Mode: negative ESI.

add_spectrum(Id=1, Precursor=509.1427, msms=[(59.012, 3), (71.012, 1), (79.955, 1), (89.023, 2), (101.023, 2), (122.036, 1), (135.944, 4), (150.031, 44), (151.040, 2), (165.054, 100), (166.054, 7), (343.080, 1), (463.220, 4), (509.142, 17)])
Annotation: Candidate ion formulas, none certain: C23H29N2O7S2- (score 0.08, explains 94%).

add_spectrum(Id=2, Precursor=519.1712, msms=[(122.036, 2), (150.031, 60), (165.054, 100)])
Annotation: [M+HCOO]- of C21H30O12; a weak lead is COc1cc(C(C)=O)ccc1OC1OC(COC2OC(C)C(O)C(O)C2O)C(O)C(O)C1O or something close to it. (p = 0.66).
Peak formulas, by exact mass: m/z 165.054 C9H9O3-
Ranked candidates: Paeonolide, COc1ccc(C(C)=O)c(OC2OC(COC3OCC(O)C(O)C3O)C(O)C(O)C2O)c1 as [M+CH3COO]-, p=0.30; Apiopaeonoside, COc1ccc(C(C)=O)c(OC2OC(COC3OCC(O)(CO)C3O)C(O)C(O)C2O)c1 as [M+CH3COO]-, p=0.04; COc1cc(C(C)=O)ccc1OC1OC(COC2OC(C)C(O)C(O)C2O)C(O)C(O)C1O as [M+HCOO]-, p=0.04; something else, p=0.62

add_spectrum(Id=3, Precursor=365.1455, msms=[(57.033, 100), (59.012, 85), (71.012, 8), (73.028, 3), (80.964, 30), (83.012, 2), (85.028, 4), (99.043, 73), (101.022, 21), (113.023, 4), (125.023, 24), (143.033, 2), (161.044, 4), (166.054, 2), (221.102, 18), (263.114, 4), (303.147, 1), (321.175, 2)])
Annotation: [M-H]- of C15H26O10; a weak lead is CC(C)OC1OC(COC(=O)CC(C)(O)CC(=O)O)C(O)C(O)C1O or something close to it. Class: Saccharolipids. (p = 0.51).
Peak formulas, by exact mass: m/z 221.102 C9H17O6-; m/z 125.023 C6H5O3-; m/z 101.022 C4H5O3-; m/z 99.043 C5H7O2-; m/z 71.012 C3H3O2-; m/z 59.012 C2H3O2-; m/z 57.033 C3H5O-
Ranked candidates for C15H26O10 [M-H]-: CC(C)OC1OC(COC(=O)CC(C)(O)CC(=O)O)C(O)C(O)C1O, p=0.26; CC(C)OC1OC(CO)C(OC(=O)CC(C)(O)CC(=O)O)C(O)C1O, p=0.08; something else, p=0.66

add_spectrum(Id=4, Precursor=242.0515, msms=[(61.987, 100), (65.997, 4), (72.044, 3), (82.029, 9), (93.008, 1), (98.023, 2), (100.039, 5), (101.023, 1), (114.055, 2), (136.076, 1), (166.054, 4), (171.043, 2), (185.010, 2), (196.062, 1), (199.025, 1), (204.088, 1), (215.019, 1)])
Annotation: Precursor loses C6H12O6 to 61.987. Candidate ion formulas, none certain: C6H12NO9- (score 0.78, explains 67%); C7H16NO4S2- (score 0.16, explains 76%). Assuming C6H12NO9-: fragments: 100.039 C4H6NO2-, 82.029 C4H4NO-.

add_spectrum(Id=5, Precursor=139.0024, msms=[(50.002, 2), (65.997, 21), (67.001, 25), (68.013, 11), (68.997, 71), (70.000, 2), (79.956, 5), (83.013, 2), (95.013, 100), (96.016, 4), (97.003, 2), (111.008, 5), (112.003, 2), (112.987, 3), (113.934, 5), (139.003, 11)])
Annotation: Possibly a dimer of the ion at 68.997. Precursor loses CO2 to 95.013. Small ions: 111.008 C5H3O3-.

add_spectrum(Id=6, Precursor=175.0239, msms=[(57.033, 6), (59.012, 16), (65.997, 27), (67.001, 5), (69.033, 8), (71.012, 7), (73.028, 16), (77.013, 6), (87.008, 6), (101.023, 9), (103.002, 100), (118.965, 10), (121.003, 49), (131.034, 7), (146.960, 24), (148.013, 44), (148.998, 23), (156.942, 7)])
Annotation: Ion C6H7O6-, likely [M-H]- of C6H8O6; structure open.

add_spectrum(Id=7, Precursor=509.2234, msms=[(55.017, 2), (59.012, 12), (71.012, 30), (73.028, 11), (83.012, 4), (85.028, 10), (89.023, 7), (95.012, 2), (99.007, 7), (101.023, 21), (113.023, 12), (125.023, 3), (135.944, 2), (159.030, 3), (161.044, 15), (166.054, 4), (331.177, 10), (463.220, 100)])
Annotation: Composition C22H37O13-; not identified further. Class: Prenol lipids. (p = 0.98).
Peak formulas, by exact mass: m/z 161.044 C6H9O5-; m/z 113.023 C5H5O3-; m/z 101.023 C4H5O3-; m/z 99.007 C4H3O3-; m/z 89.023 C3H5O3-; m/z 85.028 C4H5O2-; m/z 73.028 C3H5O2-; m/z 71.012 C3H3O2-; m/z 59.012 C2H3O2-

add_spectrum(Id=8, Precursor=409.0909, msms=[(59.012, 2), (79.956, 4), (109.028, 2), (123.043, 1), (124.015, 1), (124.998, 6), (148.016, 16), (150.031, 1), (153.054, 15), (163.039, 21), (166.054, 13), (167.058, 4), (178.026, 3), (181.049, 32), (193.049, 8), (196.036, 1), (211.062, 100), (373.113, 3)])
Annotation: Ion C16H22ClO10-, likely [M+Cl]- of C16H22O10; structure open.

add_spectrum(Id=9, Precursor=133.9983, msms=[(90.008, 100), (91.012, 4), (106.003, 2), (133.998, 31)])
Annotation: Best ion formula, uncertain: C5N3O2-. (p = 0.68).
Peak formulas, by exact mass: m/z 133.998 C5N3O2- precursor; m/z 90.008 C4N3- (loss of CO2)

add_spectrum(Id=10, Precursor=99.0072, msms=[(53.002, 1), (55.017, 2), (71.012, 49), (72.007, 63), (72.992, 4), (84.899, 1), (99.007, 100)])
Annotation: Precursor loses CO to 71.012. Small ions: 72.992 C2HO3-, 71.012 C3H3O2-.

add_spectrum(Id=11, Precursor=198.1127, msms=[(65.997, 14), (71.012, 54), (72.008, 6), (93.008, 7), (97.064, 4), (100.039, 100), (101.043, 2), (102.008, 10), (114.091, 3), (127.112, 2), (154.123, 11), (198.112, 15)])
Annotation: Ion C10H16NO3-, likely [M-H]- of C10H17NO3; structure open. (p = 0.76).
Peak formulas, by exact mass: m/z 198.112 C10H16NO3- precursor; m/z 154.123 C9H16NO- (loss of CO2); m/z 100.039 C4H6NO2- (loss of C6H10O); m/z 97.064 C6H9O-; m/z 72.008 C2H2NO2-; m/z 71.012 C3H3O2-; m/z 65.997 C3NO-
Ranked candidates for C10H17NO3 [M-H]-: 1-hexanoylazetidine-3-carboxylic acid, CCCCCC(=O)N1CC(C(=O)O)C1, p=0.22; 2-(hexanoylamino)but-2-enoic acid, CC=C(NC(=O)CCCCC)C(=O)O, p=0.09; 2-(4-methylpentanoylamino)but-2-enoic acid, CC=C(NC(=O)CCC(C)C)C(=O)O, p=0.08; 2-(3-methylpentanoylamino)but-2-enoic acid, CC=C(NC(=O)CC(C)CC)C(=O)O, p=0.08; something else, p=0.53

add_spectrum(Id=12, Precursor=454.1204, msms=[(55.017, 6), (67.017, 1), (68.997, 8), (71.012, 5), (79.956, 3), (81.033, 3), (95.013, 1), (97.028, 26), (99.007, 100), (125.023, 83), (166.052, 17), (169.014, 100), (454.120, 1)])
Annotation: Small ions: 55.017 C3H3O-. Candidate ion formulas, none certain: C20H24NO9S- (score 0.15, explains 100%).

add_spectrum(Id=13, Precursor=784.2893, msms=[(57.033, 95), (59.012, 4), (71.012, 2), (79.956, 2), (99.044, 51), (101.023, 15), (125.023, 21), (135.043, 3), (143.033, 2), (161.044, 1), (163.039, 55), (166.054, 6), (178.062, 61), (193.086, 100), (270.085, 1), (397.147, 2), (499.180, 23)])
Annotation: Small ions: 101.023 C4H5O3-, 57.033 C3H5O-.

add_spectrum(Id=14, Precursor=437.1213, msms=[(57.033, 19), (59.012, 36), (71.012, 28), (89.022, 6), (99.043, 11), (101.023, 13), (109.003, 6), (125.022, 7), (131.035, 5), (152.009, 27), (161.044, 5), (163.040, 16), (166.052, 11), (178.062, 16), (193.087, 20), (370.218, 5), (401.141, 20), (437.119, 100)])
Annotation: Precursor loses HCl to 401.141. Small ions: 89.022 C3H5O3-, 71.012 C3H3O2-, 59.012 C2H3O2-, 57.033 C3H5O-.

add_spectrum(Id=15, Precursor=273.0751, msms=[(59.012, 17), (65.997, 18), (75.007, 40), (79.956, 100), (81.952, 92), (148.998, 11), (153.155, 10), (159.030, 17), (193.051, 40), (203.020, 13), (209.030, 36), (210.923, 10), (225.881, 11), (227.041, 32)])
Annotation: Small ions: 75.007 C2H3O3-, 59.012 C2H3O2-.

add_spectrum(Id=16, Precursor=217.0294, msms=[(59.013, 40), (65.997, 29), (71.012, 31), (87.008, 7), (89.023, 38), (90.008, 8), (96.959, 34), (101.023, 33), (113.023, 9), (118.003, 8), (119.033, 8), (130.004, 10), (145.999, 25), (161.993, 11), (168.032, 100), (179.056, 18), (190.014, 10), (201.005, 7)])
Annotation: Small ions: 113.023 C5H5O3-, 89.023 C3H5O3-, 87.008 C3H3O3-, 59.013 C2H3O2-.

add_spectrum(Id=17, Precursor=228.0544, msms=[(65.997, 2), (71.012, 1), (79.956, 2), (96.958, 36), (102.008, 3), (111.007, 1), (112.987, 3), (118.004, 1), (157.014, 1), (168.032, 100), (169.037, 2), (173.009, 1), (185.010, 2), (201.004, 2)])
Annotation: Ion C6H14NO6S-, likely [M+CH3COO]- of C4H11NO4S; structure open. Class: Organic sulfuric acids and derivatives. (p = 0.70).
Peak formulas, by exact mass: m/z 168.032 C4H10NO4S- (loss of C2H4O2); m/z 96.958 HO4S-
Ranked candidates for C4H11NO4S [M+CH3COO]-: [2-(dimethylamino)ethoxy]sulfonic acid, CN(C)CCOS(=O)(=O)O, p=0.09; (2-amino-2-methylpropyl) hydrogen sulfate, CC(C)(N)COS(=O)(=O)O, p=0.04; 2-(ethylamino)ethyl hydrogen sulfate, CCNCCOS(=O)(=O)O, p=0.03; something else, p=0.84

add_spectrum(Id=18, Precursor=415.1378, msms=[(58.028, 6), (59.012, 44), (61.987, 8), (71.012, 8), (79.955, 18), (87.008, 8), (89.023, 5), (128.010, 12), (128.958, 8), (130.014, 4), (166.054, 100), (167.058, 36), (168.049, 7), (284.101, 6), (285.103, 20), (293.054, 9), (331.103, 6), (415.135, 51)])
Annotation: Small ions: 89.023 C3H5O3-, 87.008 C3H3O3-, 71.012 C3H3O2-, 59.012 C2H3O2-, 58.028 C2H4NO-.

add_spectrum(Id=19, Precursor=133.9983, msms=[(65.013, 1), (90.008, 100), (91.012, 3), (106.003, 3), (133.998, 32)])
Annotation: Best ion formula, uncertain: C5N3O2-. (p = 0.68).
Peak formulas, by exact mass: m/z 133.998 C5N3O2- precursor; m/z 90.008 C4N3- (loss of CO2)

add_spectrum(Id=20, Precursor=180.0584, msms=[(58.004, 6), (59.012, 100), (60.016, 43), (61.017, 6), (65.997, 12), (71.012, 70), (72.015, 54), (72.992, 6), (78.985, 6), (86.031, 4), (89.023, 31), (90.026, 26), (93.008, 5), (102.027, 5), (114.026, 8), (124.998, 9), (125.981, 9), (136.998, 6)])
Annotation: Unknown.

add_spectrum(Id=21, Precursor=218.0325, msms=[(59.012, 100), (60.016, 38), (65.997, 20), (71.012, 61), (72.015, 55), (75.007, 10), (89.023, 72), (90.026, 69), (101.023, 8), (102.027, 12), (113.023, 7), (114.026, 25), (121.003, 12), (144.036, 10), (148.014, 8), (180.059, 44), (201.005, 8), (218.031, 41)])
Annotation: Small ions: 113.023 C5H5O3-, 89.023 C3H5O3-, 75.007 C2H3O3-, 71.012 C3H3O2-, 59.012 C2H3O2-.

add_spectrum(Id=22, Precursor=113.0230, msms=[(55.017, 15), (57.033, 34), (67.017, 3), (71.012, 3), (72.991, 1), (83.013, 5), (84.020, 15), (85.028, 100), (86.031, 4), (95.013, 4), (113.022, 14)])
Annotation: Ion C5H5O3-, likely [M-H]- of C5H6O3; structure open. (p = 0.86).
Peak formulas, by exact mass: m/z 113.022 C5H5O3- precursor; m/z 95.013 C5H3O2- (loss of H2O); m/z 85.028 C4H5O2- (loss of CO); m/z 83.013 C4H3O2- (loss of CH2O); m/z 57.033 C3H5O- (loss of C2O2); m/z 55.017 C3H3O- (loss of C2H2O2)
Ranked candidates for C5H6O3 [M-H]-: CC1=C(O)C(=O)CO1, p=0.39; 2-methyloxolane-3,4-dione, CC1OCC(=O)C1=O, p=0.06; 3-hydroxy-2H-pyran-5-one, O=C1C=C(O)COC1, p=0.04; something else, p=0.51

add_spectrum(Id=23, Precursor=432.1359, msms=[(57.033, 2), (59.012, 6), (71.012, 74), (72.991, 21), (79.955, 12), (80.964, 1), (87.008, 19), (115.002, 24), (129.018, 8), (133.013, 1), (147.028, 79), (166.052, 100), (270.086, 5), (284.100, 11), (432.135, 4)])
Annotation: Small ions: 115.002 C4H3O4-, 87.008 C3H3O3-, 72.991 C2HO3-, 71.012 C3H3O2-, 59.012 C2H3O2-. Candidate ion formulas, none certain: C18H26NO9S- (score 0.18, explains 100%).

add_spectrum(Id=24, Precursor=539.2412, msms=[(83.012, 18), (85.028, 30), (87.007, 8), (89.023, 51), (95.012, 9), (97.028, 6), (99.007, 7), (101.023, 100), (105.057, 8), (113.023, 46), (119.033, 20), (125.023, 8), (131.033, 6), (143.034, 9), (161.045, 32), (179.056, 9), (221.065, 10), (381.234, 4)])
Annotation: Small ions: 89.023 C3H5O3-, 87.007 C3H3O3-.

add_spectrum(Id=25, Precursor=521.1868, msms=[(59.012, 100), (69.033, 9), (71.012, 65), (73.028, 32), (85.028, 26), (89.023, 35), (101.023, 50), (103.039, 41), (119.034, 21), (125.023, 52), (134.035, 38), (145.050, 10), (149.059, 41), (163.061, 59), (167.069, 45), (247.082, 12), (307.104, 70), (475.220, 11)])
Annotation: Ion C22H33O14-, likely [M+CH3COO]- of C20H30O12; structure open. Class: Organooxygen compounds. (p = 0.74).
Peak formulas, by exact mass: m/z 167.069 C9H11O3-; m/z 163.061 C6H11O5-; m/z 149.059 C9H9O2-; m/z 145.050 C6H9O4-; m/z 125.023 C6H5O3-; m/z 119.034 C4H7O4-; m/z 103.039 C4H7O3-; m/z 101.023 C4H5O3-; m/z 89.023 C3H5O3-; m/z 85.028 C4H5O2-; m/z 73.028 C3H5O2-; m/z 71.012 C3H3O2-; m/z 69.033 C4H5O-; m/z 59.012 C2H3O2-
Ranked candidates for C20H30O12 [M+CH3COO]-: COc1ccc(OC2OC(COC3OC(C)C(O)C(O)C3O)C(O)C(O)C2O)cc1OC, p=0.30; something else, p=0.70
